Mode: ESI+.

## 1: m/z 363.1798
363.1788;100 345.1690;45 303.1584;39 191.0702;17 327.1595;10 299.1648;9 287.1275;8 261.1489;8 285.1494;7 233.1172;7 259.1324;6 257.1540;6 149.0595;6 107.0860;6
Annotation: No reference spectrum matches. No formula scored well. Neutral losses: 2 H2O to 327.1595, CH2O2 + H2O to 299.1648. By mass alone: 107.0860 C8H11+. Elutes at 352 s.

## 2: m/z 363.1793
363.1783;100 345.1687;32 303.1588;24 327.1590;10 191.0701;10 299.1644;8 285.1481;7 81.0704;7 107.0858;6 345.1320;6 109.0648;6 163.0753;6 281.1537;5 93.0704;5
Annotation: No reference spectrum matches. Ranked ion formulas (unconfirmed): C15H28ClN4O4+ 0.11. Neutral losses: H2O to 345.1687, 2 H2O to 327.1590, C2H4O2 to 303.1588, CH2O2 + H2O to 299.1644. By mass alone: 109.0648 C7H9O+, 107.0858 C8H11+, 93.0704 C7H9+, 81.0704 C6H9+. Elutes at 358 s.

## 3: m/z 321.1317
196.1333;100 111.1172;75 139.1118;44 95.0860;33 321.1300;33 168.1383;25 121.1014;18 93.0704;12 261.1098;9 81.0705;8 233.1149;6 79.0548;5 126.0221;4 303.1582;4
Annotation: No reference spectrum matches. No formula scored well. By mass alone: 139.1118 C9H15O+, 111.1172 C8H15+, 95.0860 C7H11+, 93.0704 C7H9+, 81.0705 C6H9+. Elutes at 351 s.

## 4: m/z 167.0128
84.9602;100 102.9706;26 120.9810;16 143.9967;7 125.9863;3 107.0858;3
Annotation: Likely inorganic or metal-containing ion. Estimated probability 0.80. Elutes at 353 s.

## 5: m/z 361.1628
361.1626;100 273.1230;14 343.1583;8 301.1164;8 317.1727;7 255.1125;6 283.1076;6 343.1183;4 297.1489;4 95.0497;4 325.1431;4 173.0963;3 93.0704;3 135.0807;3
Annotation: Ion formula probably C18H26NaO6+. Estimated probability 0.68. Elutes at 333 s.
Peak assignments: 93.0704 C7H9+; 95.0497 C6H7O+; 135.0807 C9H11O+; 173.0963 C12H13O+; 317.1727 C17H26NaO4+ loss of CO2; 361.1626 C18H26NaO6+ precursor

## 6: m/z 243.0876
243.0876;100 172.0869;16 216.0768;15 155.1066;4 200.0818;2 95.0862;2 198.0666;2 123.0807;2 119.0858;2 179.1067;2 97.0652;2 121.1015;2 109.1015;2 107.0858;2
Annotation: [M+H]+ of C12H10N4O2; probably lumichrome, Cc1cc2nc3[nH]c(=O)[nH]c(=O)c3nc2cc1C or a near isomer. Estimated probability 0.87. Elutes at 324 s.
Peak assignments: 119.0858 C9H11+; 172.0869 C10H10N3+ loss of C2HNO2; 198.0666 C11H8N3O+ loss of CH3NO; 200.0818 C11H10N3O+ loss of HNCO; 216.0768 C11H10N3O2+ loss of HCN; 243.0876 C12H11N4O2+ precursor

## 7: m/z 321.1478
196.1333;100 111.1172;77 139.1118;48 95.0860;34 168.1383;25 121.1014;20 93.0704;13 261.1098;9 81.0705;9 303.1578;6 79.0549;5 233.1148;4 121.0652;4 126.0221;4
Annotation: Ion formula probably C13H25N2O5S+. Likely class: Carboxylic acids and derivatives. Estimated probability 0.70. Elutes at 349 s.
Peak assignments: 79.0549 C6H7+; 81.0705 C6H9+; 93.0704 C7H9+; 95.0860 C7H11+; 111.1172 C8H15+; 121.0652 C8H9O+; 139.1118 C9H15O+; 168.1383 C10H18NO+; 196.1333 C11H18NO2+
Chance of each structure for C13H24N2O5S [M+H]+: CCCCCCC=CC(=O)NCC(=O)NCCS(=O)(=O)O (in silico) (14%); none of these (86%)

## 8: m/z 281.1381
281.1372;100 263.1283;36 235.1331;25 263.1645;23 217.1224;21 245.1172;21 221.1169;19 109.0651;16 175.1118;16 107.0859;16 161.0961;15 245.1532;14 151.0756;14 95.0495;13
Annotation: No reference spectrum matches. No formula scored well. Neutral losses: H2O to 263.1283, 2 H2O to 245.1172, CH2O2 to 235.1331, CH2O2 + H2O to 217.1224. By mass alone: 109.0651 C7H9O+, 107.0859 C8H11+, 95.0495 C6H7O+. Elutes at 339 s.

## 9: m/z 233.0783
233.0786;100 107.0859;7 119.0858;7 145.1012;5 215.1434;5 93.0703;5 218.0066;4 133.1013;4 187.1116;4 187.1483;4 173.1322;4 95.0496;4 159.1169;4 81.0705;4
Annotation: Ion formula probably C11H14NaO4+. Estimated probability 0.59. Elutes at 339 s.
Peak assignments: 81.0705 C6H9+; 93.0703 C7H9+; 95.0496 C6H7O+; 107.0859 C8H11+; 119.0858 C9H11+; 233.0786 C11H14NaO4+ precursor

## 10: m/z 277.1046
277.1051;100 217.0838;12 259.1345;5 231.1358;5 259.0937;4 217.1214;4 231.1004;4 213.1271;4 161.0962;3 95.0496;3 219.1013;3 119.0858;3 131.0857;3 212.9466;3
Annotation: Ion formula probably C13H18NaO5+. Estimated probability 0.61. Elutes at 336 s.
Peak assignments: 95.0496 C6H7O+; 119.0858 C9H11+; 131.0857 C10H11+; 161.0962 C11H13O+; 217.0838 C11H14NaO3+ loss of C2H4O2; 219.1013 C13H15O3+ loss of H3NaO2; 231.1004 C12H16NaO3+ loss of CH2O2; 277.1051 C13H18NaO5+ precursor

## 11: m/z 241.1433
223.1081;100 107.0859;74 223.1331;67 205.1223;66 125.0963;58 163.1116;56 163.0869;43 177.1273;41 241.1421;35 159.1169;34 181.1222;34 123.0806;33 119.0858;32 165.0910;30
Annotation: C13H21O4+; most likely C13H20O4 as [M+H]+. No structure assigned. Estimated probability 0.75. Elutes at 336 s.
Peak assignments: 107.0859 C8H11+; 119.0858 C9H11+; 123.0806 C8H11O+; 125.0963 C8H13O+; 159.1169 C12H15+ loss of CH6O4; 163.1116 C11H15O+ loss of C2H6O3; 165.0910 C10H13O2+ loss of C3H8O2; 177.1273 C12H17O+ loss of CH2O2 + H2O; 181.1222 C11H17O2+ loss of C2H4O2; 205.1223 C13H17O2+ loss of 2 H2O; 223.1331 C13H19O3+ loss of H2O; 241.1421 C13H21O4+ precursor

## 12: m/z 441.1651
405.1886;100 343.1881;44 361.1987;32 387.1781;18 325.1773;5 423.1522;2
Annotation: C20H31ClNaO7+; most likely C20H31ClO7 as [M+Na]+. No structure assigned. Estimated probability 0.86. Elutes at 354 s.
Peak assignments: 343.1881 C19H28NaO4+ loss of CH3ClO3; 361.1987 C19H30NaO5+ loss of CHClO2; 405.1886 C20H30NaO7+ loss of HCl

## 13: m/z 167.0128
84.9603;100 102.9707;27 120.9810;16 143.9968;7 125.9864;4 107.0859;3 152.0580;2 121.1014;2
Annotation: Likely inorganic or metal-containing ion. Estimated probability 0.80. Elutes at 346 s.

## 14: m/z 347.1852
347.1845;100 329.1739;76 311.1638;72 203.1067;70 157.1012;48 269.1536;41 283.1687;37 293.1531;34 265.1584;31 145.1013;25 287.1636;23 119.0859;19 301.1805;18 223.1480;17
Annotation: The ion is C20H27O5+. Estimated probability 1.00. Elutes at 358 s.
Peak assignments: 119.0859 C9H11+; 157.1012 C12H13+; 203.1067 C13H15O2+; 223.1480 C17H19+; 265.1584 C19H21O+ loss of CH6O4; 269.1536 C18H21O2+ loss of C2H6O3; 301.1805 C19H25O3+ loss of CH2O2; 311.1638 C20H23O3+ loss of 2 H2O; 347.1845 C20H27O5+ precursor

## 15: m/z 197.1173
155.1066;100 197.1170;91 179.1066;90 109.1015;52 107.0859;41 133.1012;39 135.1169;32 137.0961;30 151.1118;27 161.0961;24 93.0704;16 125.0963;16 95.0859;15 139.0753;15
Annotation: [M+H]+ of C11H16O3; best candidate, uncertain: Loliolide, CC1(C)CC(O)CC2(C)OC(=O)C=C12. Estimated probability 0.54. Elutes at 321 s.
Peak assignments: 93.0704 C7H9+; 95.0859 C7H11+; 107.0859 C8H11+ loss of C3H6O3; 109.1015 C8H13+ loss of C3H4O3; 125.0963 C8H13O+ loss of C3H4O2; 135.1169 C10H15+ loss of CH2O3; 137.0961 C9H13O+ loss of C2H4O2; 139.0753 C8H11O2+ loss of C3H6O; 151.1118 C10H15O+ loss of CH2O2; 155.1066 C9H15O2+ loss of C2H2O; 161.0961 C11H13O+ loss of 2 H2O; 179.1066 C11H15O2+ loss of H2O; 197.1170 C11H17O3+ precursor
Chance of each structure for C11H16O3 [M+H]+: Loliolide, CC1(C)CC(O)CC2(C)OC(=O)C=C12 (54%); 2-acetyl-4,4,6-trimethylcyclohexane-1,3-dione, CC(=O)C1C(=O)C(C)CC(C)(C)C1=O (3%); none of these (43%)

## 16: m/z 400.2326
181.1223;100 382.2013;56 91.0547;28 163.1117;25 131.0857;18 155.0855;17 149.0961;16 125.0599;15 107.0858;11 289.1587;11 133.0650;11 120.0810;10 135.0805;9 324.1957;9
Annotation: C20H34NO7+; most likely C20H30O7 as [M+NH4]+. No structure assigned. Estimated probability 0.80. Elutes at 323 s.
Peak assignments: 91.0547 C7H7+; 107.0858 C8H11+; 125.0599 C7H9O2+; 131.0857 C10H11+; 133.0650 C9H9O+; 135.0805 C9H11O+; 149.0961 C10H13O+; 155.0855 C12H11+; 163.1117 C11H15O+; 181.1223 C11H17O2+

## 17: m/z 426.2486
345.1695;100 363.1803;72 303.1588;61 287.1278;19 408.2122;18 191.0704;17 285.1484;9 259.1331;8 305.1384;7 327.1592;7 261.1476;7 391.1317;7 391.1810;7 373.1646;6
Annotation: C22H36NO7+; most likely C22H32O7 as [M+NH4]+. No structure assigned. A better scan would help confirm this. Estimated probability 0.73. Elutes at 342 s.
Peak assignments: 191.0704 C11H11O3+; 327.1592 C20H23O4+ loss of C2H13NO3; 345.1695 C20H25O5+ loss of C2H11NO2; 363.1803 C20H27O6+ loss of C2H9NO

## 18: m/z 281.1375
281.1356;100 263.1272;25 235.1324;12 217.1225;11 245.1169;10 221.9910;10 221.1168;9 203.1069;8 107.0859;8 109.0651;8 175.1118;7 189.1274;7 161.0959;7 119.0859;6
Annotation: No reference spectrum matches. No formula scored well. Neutral losses: H2O to 263.1272, 2 H2O to 245.1169, CH2O2 to 235.1324, CH2O2 + H2O to 217.1225. By mass alone: 119.0859 C9H11+, 109.0651 C7H9O+, 107.0859 C8H11+. Elutes at 320 s.

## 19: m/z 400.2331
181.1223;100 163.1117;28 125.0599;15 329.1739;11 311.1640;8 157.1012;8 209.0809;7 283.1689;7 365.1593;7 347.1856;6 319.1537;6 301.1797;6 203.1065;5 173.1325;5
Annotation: C20H34NO7+; most likely C20H30O7 as [M+NH4]+. No structure assigned. A better scan would help confirm this. Estimated probability 0.73. Elutes at 318 s.
Peak assignments: 125.0599 C7H9O2+; 157.1012 C12H13+; 163.1117 C11H15O+; 173.1325 C13H17+; 181.1223 C11H17O2+; 203.1065 C13H15O2+; 209.0809 C11H13O4+; 283.1689 C19H23O2+; 301.1797 C19H25O3+ loss of CH9NO4; 311.1640 C20H23O3+ loss of H11NO4; 319.1537 C18H23O5+ loss of C2H11NO2; 347.1856 C20H27O5+ loss of 2 H2O + NH3

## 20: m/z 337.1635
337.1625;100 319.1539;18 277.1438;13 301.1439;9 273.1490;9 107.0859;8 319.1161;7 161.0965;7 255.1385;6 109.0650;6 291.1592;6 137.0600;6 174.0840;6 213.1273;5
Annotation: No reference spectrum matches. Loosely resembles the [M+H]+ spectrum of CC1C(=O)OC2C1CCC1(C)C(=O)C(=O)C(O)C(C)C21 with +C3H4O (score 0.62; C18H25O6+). Ranked ion formulas (unconfirmed): C18H25O6+ 0.89. The first would be C18H24O6 as [M+H]+. If C18H25O6+: main product ions: 319.1539 C18H23O5+, 301.1439 C18H21O4+, 291.1592 C17H23O4+, 277.1438 C16H21O4+, 273.1490 C17H21O3+, 255.1385 C17H19O2+, 213.1273 C15H17O+, 161.0965 C11H13O+, 137.0600 C8H9O2+, 109.0650 C7H9O+, 107.0859 C8H11+. Neutral losses: H2O to 319.1539, 2 H2O to 301.1439, C2H4O2 to 277.1438, CH2O2 + H2O to 273.1490. Elutes at 326 s.

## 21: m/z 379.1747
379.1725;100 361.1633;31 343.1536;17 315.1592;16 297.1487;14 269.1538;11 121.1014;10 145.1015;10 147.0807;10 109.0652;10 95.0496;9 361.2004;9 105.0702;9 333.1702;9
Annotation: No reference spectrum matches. No formula scored well. Neutral losses: 2 H2O to 343.1536, CH2O2 to 333.1702, CH2O2 + H2O to 315.1592. By mass alone: 109.0652 C7H9O+, 105.0702 C8H9+, 95.0496 C6H7O+. Elutes at 358 s.

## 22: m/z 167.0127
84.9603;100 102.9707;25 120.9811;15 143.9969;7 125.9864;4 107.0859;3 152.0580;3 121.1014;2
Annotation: Likely inorganic or metal-containing ion. Estimated probability 0.80. Elutes at 329 s.

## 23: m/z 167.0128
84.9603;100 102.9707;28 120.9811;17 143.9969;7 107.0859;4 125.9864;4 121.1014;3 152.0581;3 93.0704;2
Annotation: Likely inorganic or metal-containing ion. Estimated probability 0.80. Elutes at 321 s.

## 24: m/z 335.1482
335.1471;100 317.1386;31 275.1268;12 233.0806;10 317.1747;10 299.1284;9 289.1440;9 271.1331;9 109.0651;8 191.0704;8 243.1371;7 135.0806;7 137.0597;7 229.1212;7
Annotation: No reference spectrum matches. No formula scored well. Neutral losses: H2O to 317.1386, 2 H2O to 299.1284, CH2O2 to 289.1440, C2H4O2 to 275.1268. By mass alone: 135.0806 C9H11O+, 109.0651 C7H9O+. Elutes at 342 s.

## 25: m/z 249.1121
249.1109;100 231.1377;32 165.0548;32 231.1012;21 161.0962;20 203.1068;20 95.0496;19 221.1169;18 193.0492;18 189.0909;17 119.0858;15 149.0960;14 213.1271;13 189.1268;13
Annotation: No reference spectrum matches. No formula scored well. Neutral losses: H2O to 231.1012, CO to 221.1169, CH2O2 to 203.1068, C4H8 to 193.0492. By mass alone: 119.0858 C9H11+, 95.0496 C6H7O+. Elutes at 342 s.

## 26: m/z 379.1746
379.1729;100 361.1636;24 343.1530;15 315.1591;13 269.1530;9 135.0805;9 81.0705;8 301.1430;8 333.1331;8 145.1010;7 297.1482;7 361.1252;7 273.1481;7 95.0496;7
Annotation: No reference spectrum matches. No formula scored well. Neutral losses: C2H6O to 333.1331, CH2O2 + H2O to 315.1591. By mass alone: 135.0805 C9H11O+, 95.0496 C6H7O+, 81.0705 C6H9+. Elutes at 341 s.

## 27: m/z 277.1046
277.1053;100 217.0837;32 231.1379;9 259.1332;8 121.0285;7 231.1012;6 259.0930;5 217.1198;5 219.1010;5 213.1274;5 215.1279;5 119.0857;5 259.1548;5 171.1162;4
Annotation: Ion formula probably C13H18NaO5+. Estimated probability 0.61. Elutes at 342 s.
Peak assignments: 119.0857 C9H11+; 121.0285 C7H5O2+; 217.0837 C11H14NaO3+ loss of C2H4O2; 277.1053 C13H18NaO5+ precursor

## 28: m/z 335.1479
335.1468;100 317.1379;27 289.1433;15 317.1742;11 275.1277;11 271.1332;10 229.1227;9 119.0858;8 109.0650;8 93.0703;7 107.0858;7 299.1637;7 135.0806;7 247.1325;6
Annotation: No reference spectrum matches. No formula scored well. Neutral losses: H2O to 317.1379, CH2O2 to 289.1433, C2H4O2 to 275.1277, CH2O2 + H2O to 271.1332. By mass alone: 135.0806 C9H11O+, 119.0858 C9H11+, 109.0650 C7H9O+, 107.0858 C8H11+, 93.0703 C7H9+. Elutes at 356 s.

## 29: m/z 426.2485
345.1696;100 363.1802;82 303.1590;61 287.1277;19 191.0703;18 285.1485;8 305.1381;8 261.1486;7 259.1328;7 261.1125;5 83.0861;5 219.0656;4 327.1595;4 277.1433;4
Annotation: C22H36NO7+; most likely C22H32O7 as [M+NH4]+. No structure assigned. A better scan would help confirm this. Estimated probability 0.73. Elutes at 348 s.
Peak assignments: 83.0861 C6H11+; 191.0703 C11H11O3+; 219.0656 C12H11O4+; 261.1486 C16H21O3+; 327.1595 C20H23O4+ loss of C2H13NO3; 345.1696 C20H25O5+ loss of C2H11NO2; 363.1802 C20H27O6+ loss of C2H9NO

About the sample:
Source given for the study: environmental samples
Instrument: Q Exactive
Preparation in this study: Seawater organic matter extracted (PPL solid phase extraction); LC-MS/MS on Q Exactive, positive mode, DDA versus IODA acquisition.
Run details: material: seawater dissolved organic matter; method: DDA acquisition, positive mode
Dataset: IODA Seawater Metabolomics from California Redtide 2020
Keywords: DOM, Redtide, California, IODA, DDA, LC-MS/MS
